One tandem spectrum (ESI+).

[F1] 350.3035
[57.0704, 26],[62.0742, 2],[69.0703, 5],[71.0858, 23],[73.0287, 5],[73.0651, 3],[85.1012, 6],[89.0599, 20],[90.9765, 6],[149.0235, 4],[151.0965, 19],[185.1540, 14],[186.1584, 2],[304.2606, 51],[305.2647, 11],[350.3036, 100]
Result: C20H41NNaO2+; most likely C20H41NO2 as [M+Na]+. No structure assigned. This ion alone may not settle the call. RT = 326 s.
Peaks:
m/z 350.3036 C20H41NNaO2+ precursor
m/z 304.2606 C18H35NNaO+ (C2H6O lost)
m/z 185.1540 C11H21O2+
m/z 85.1012 C6H13+
m/z 73.0651 C4H9O+
m/z 73.0287 C3H5O2+
m/z 71.0858 C5H11+
m/z 69.0703 C5H9+
m/z 57.0704 C4H9+

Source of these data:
Acquired on: Q Exactive
Sample: run type: standard; material: sulfa drug standard mix (sulfamethazine, sulfamethizole, sulfachloropyridazine, amitriptyline, coumarin 314)
Data set: ONR RatStudy
Tags: Sleep Deprivation
